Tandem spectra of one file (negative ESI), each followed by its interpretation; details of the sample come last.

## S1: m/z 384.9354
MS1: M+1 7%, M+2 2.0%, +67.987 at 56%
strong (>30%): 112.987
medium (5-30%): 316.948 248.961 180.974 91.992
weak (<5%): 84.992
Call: Reads as salt cluster ion (C6O6F9Na2-). Observed at 11.6 min. Energy setting: 53.

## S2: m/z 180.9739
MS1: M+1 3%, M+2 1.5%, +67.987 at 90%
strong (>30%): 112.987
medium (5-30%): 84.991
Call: Likely inorganic or metal-containing ion. A better scan would help confirm this. Observed at 11.6 min. Energy setting: 53.

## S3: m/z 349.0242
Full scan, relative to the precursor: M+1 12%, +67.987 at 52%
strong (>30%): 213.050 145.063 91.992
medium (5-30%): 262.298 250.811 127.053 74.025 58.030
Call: Fragments with one fitting formula: 74.025 C2H4NO2-, 58.030 C2H4NO-. Possible markers: 74.025 (glycinate). Observed at 11.8 min. Energy setting: 53.

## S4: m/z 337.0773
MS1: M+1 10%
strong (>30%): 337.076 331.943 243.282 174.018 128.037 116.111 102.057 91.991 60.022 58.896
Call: Ion formula probably C12H17O11-. A better scan would help confirm this. Some main peaks are unassigned, so the spectrum may be mixed. Observed at 11.5 min. Energy setting: 53.

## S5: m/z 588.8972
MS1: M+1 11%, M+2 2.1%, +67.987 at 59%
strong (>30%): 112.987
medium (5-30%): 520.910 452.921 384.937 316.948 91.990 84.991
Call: Likely inorganic or metal-containing ion. Observed at 11.7 min. Energy setting: 53.

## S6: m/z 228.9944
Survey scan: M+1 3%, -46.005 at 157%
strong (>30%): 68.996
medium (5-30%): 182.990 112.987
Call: Ion formula probably C4H3F6O4-. Observed at 11.6 min. Energy setting: 53.
Annotated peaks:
182.990 C3HF6O2- (CH2O2 lost)
68.996 CF3- (C3H3F3O4 lost)

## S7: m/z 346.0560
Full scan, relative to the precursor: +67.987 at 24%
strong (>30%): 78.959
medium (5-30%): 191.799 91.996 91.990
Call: C10H13N5O7P-; most likely C10H14N5O7P as [M-H]-. No structure assigned. Observed at 11.8 min. Energy setting: 53.
Annotated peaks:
78.959 O3P-
Possible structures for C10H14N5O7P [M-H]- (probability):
2'-Deoxyguanosine 5'-monophosphate, Nc1nc(O)c2ncn(C3CC(O)C(COP(=O)(O)O)O3)c2n1, p=30%
2'-Adenylic acid, Nc1ncnc2c1ncn2C1OC(CO)C(O)C1OP(=O)(O)O, p=9%
adenosine 5'-monophosphate, Nc1ncnc2c1ncn2C1OC(COP(=O)(O)O)C(O)C1O, p=7%
something else, p=54%

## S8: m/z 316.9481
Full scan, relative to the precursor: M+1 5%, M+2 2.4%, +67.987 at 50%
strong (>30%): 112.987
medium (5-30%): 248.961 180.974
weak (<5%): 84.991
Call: Reads as salt cluster ion (C5HO6F6Na2-). Observed at 11.6 min. Energy setting: 53.

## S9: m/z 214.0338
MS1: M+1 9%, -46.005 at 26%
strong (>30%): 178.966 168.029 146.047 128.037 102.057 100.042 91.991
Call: Ion formula probably C6H9NNaO6-. This ion alone may not settle the call. Observed at 11.5 min. Energy setting: 53.

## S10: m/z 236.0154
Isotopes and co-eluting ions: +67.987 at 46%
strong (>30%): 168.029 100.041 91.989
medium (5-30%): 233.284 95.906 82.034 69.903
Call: Reads as salt cluster ion (C6H8NO6Na2-). A better scan would help confirm this. Observed at 11.7 min. Energy setting: 53.

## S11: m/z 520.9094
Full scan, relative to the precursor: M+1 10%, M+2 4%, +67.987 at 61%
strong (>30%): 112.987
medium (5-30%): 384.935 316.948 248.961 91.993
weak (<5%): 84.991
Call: Likely inorganic or metal-containing ion. Observed at 11.6 min. Energy setting: 53.

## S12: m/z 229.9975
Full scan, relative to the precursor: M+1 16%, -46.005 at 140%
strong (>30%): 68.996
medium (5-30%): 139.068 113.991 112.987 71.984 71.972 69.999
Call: Composition C4H3F6O4-; not identified further. What was isolated is the M+1 isotope of that ion. Observed at 11.8 min. Energy setting: 53.

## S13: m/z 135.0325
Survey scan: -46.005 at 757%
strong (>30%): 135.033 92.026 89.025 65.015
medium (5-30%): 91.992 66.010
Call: Neutral losses: HNCO to 92.026. Observed at 11.8 min. Energy setting: 53.

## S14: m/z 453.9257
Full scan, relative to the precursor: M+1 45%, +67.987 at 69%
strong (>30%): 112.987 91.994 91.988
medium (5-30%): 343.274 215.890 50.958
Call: Likely inorganic or metal-containing ion. A better scan would help confirm this. Observed at 11.7 min. Energy setting: 53.

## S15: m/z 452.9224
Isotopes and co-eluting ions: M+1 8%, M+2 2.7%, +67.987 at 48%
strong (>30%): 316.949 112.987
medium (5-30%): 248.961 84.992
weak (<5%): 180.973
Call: Likely inorganic or metal-containing ion. Observed at 11.6 min. Energy setting: 53.

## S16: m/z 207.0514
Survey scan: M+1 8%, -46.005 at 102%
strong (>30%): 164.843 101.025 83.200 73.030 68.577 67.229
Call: Composition C7H11O7-; not identified further. A better scan would help confirm this. Some main peaks are unassigned, so the spectrum may be mixed. Observed at 11.8 min. Energy setting: 53.

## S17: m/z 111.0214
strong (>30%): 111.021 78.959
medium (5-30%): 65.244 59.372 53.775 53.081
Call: Likely inorganic or metal-containing ion. A better scan would help confirm this. Observed at 11.8 min. Energy setting: 53.

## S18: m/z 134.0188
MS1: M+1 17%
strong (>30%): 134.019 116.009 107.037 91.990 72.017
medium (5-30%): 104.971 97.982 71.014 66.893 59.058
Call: Ion formula probably C5HN4O-. What was isolated is the M+1 isotope of that ion. Observed at 11.5 min. Energy setting: 53.

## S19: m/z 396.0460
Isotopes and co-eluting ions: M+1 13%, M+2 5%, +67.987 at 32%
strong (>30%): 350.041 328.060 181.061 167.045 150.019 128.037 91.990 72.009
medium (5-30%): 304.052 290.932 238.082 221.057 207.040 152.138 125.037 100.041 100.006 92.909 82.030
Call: Reads as magnesium adduct ion (MgC14H15N3O7Cl-). Observed at 11.6 min. Energy setting: 53.

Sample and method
Acquired on: Thermo Q Exactive Orbitrap
Preparation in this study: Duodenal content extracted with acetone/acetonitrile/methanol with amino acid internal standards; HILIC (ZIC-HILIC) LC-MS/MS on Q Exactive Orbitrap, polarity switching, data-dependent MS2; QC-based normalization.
Run type: pooled QC
Run details: material: Duodenum; treatment group: Quality Control; sample source: Quality Control
Data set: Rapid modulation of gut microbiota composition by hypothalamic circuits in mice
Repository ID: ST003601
